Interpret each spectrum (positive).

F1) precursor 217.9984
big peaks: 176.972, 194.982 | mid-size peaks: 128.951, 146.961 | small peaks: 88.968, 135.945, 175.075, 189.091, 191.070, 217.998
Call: Reads as inorganic or metal-containing ion. (p = 0.80). It comes off at 30 s.

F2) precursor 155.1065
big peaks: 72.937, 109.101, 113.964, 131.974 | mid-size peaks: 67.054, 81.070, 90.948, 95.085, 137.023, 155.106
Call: Ion C9H15O2+, likely [M+H]+ of C9H14O2; structure open. Much of the strong signal is not assigned to this ion. It comes off at 28 s.

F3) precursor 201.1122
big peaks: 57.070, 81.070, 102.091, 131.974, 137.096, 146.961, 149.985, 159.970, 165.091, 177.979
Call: The ion is C10H17O4+. This scan alone may not settle the call. It comes off at 31 s.

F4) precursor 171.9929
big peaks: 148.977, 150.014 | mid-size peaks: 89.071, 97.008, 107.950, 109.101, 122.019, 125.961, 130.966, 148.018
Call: Reads as inorganic or metal-containing ion. (p = 0.80). It comes off at 43 s.

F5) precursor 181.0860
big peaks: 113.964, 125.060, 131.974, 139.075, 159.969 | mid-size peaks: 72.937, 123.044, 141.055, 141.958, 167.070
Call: The ion is C10H13O3+. Much of the strong signal is not assigned to this ion. It comes off at 39 s.

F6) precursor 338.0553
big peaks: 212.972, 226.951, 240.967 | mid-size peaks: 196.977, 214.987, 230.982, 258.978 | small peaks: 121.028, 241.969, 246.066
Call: Reads as inorganic or metal-containing ion. (p = 0.80). It comes off at 38 s.

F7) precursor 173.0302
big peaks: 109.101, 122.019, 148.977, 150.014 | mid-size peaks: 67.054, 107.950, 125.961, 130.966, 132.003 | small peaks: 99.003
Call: Unassigned. It comes off at 40 s.

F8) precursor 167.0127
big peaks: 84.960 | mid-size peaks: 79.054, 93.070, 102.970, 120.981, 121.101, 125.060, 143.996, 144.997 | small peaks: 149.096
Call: Reads as calcium adduct ion (CaC5H7N2O2+). This scan alone may not settle the call. (p = 0.87). It comes off at 39 s.

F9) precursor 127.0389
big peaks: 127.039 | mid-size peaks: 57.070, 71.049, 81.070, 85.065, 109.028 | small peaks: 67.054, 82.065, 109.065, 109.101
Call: The ion is C6H7O3+. It comes off at 27 s.

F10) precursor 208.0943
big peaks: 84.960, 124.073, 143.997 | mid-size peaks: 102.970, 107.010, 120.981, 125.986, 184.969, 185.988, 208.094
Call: Tentative composition C9H15NNaO3+. Another ion of the same compound would help confirm this. Much of the strong signal is not assigned to this ion. It comes off at 37 s.

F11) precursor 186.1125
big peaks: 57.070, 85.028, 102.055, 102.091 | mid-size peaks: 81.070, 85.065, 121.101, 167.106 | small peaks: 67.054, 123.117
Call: Ion C9H16NO3+, likely [M+H]+ of C9H15NO3; structure open. (p = 0.83). It comes off at 41 s.
Possible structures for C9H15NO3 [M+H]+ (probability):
- CC(=O)CC(=O)NC(=O)CC(C)C (in silico) 0.07
- 2-methyl-N-(3-oxobutanoyl)butanamide, CCC(C)C(=O)NC(=O)CC(C)=O 0.06
- N-(3-oxobutanoyl)pentanamide, CCCCC(=O)NC(=O)CC(C)=O 0.04
- other 0.83
Peak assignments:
- 57.070 C4H9+
- 67.054 C5H7+
- 81.070 C6H9+
- 85.028 C4H5O2+
- 85.065 C5H9O+
- 102.055 C4H8NO2+
- 102.091 C5H12NO+

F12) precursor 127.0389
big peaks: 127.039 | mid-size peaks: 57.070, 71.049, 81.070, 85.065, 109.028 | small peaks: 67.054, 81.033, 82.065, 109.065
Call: Losses from the precursor: H2O to 109.028, CH2O2 to 81.033. By mass alone: 109.028 C6H5O2+, 81.033 C5H5O+, 71.049 C4H7O+, 67.054 C5H7+. It comes off at 37 s.

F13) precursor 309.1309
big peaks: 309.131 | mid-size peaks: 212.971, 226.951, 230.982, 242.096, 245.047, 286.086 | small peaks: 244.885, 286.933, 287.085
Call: Tentative composition C12H17N6O4+. This scan alone may not settle the call. It comes off at 39 s.

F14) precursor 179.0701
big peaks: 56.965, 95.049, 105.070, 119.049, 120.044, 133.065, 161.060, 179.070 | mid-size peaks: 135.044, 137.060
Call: Ion C10H11O3+, likely [M+H]+ of C10H10O3; structure open. (p = 0.88). It comes off at 44 s.
Peak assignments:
- 95.049 C6H7O+
- 105.070 C8H9+
- 119.049 C8H7O+
- 133.065 C9H9O+
- 135.044 C8H7O2+
- 137.060 C8H9O2+
- 161.060 C10H9O2+
- 179.070 precursor

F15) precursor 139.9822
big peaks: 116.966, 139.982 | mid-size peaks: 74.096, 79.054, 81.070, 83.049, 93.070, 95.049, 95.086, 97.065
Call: Not annotated. It comes off at 38 s.

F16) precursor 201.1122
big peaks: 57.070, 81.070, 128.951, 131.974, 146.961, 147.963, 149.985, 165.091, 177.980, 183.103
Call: Ion C10H17O4+, likely [M+H]+ of C10H16O4; structure open. Much of the strong signal is not assigned to this ion. It comes off at 41 s.

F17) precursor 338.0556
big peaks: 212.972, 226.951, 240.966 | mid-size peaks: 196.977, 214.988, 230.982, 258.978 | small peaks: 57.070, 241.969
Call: Reads as inorganic or metal-containing ion. (p = 0.80). It comes off at 27 s.

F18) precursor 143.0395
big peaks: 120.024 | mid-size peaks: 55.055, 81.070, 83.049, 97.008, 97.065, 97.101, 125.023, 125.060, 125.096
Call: By mass alone: 97.065 C6H9O+, 83.049 C5H7O+, 81.070 C6H9+. It comes off at 34 s.

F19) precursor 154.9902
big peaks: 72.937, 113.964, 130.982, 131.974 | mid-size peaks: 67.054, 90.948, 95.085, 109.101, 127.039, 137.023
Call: Reads as iron adduct ion (FeC4H7N2O+). (p = 0.94). It comes off at 40 s.

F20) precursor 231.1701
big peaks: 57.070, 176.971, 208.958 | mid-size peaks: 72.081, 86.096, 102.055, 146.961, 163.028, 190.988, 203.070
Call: The ion is C11H23N2O3+. This scan alone may not settle the call. It comes off at 35 s.

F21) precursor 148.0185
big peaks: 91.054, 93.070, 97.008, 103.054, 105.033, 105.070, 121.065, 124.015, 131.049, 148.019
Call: No annotation. It comes off at 40 s.

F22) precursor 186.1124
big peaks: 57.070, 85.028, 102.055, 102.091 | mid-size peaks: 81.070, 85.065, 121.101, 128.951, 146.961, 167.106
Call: Ion C9H16NO3+, likely [M+H]+ of C9H15NO3; structure open. (p = 0.83). It comes off at 31 s.
Possible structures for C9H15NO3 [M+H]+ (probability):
- CC(=O)CC(=O)NC(=O)CC(C)C (in silico) 0.07
- 2-methyl-N-(3-oxobutanoyl)butanamide, CCC(C)C(=O)NC(=O)CC(C)=O 0.06
- N-(3-oxobutanoyl)pentanamide, CCCCC(=O)NC(=O)CC(C)=O 0.04
- other 0.83
Peak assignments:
- 57.070 C4H9+
- 81.070 C6H9+
- 85.028 C4H5O2+
- 85.065 C5H9O+
- 102.055 C4H8NO2+
- 102.091 C5H12NO+

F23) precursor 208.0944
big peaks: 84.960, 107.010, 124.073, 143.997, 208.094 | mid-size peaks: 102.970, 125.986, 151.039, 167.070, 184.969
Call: The ion is C9H15NNaO3+. Another ion of the same compound would help confirm this. It comes off at 26 s.

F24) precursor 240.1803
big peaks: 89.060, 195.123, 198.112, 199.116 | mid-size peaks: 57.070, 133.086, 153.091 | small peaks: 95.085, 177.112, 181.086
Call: Ion C10H26NO5+, likely [M+NH4]+ of C10H22O5; structure open. Much of the strong signal is not assigned to this ion. It comes off at 30 s.

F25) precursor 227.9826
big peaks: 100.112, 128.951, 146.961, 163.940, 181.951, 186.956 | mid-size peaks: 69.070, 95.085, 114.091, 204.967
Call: Reads as iron adduct ion (FeC6H8N2O4+). (p = 0.87). It comes off at 33 s.

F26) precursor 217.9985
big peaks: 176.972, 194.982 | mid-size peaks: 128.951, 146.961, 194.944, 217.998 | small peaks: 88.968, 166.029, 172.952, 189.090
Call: Reads as inorganic or metal-containing ion. (p = 0.80). It comes off at 41 s.

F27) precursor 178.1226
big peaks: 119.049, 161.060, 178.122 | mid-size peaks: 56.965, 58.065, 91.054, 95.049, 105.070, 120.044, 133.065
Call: Tentative composition C11H16NO+. (p = 0.86). It comes off at 33 s.
Possible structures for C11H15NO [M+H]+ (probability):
- NCC1c2occc2CCC12CC2 0.15
- NCC1c2ccoc2CCC12CC2 0.13
- 3,3-dimethyl-2,4-dihydrochromen-4-amine, CC1(C)COc2ccccc2C1N 0.03
- other 0.69
Peak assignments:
- 58.065 C3H8N+
- 91.054 C7H7+
- 95.049 C6H7O+
- 105.070 C8H9+
- 119.049 C8H7O+
- 120.044 C7H6NO+
- 133.065 C9H9O+
- 178.122 precursor

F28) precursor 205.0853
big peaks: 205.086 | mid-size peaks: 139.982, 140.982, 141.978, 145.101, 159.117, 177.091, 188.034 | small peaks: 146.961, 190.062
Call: Tentative composition C12H13O3+. This scan alone may not settle the call. It comes off at 47 s.

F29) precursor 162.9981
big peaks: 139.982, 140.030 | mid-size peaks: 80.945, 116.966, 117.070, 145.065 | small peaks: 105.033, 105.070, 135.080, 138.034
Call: Reads as inorganic or metal-containing ion. This scan alone may not settle the call. (p = 0.78). It comes off at 38 s.

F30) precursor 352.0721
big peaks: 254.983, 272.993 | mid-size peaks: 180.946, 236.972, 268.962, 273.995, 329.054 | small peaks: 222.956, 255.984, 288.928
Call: Reads as inorganic or metal-containing ion. (p = 0.80). It comes off at 46 s.

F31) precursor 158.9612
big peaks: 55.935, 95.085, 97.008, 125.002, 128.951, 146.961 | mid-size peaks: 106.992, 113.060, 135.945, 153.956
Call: Reads as iron adduct ion (FeC3H5NO3+). (p = 0.97). It comes off at 34 s.

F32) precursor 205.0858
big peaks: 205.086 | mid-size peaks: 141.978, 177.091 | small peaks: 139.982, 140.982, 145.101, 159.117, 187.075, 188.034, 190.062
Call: The ion is C12H13O3+. Another ion of the same compound would help confirm this. It comes off at 36 s.

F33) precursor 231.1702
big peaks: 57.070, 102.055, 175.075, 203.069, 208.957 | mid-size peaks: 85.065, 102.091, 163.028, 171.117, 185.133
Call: The ion is C11H23N2O3+. This scan alone may not settle the call. It comes off at 46 s.

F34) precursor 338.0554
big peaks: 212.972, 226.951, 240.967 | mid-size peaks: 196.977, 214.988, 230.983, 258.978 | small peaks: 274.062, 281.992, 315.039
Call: Reads as inorganic or metal-containing ion. (p = 0.80). It comes off at 49 s.

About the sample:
Mass spectrometer: Q Exactive
Method: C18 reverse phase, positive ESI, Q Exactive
Run type: blank
Data set: Chemical and Genetic Fungal Diversity
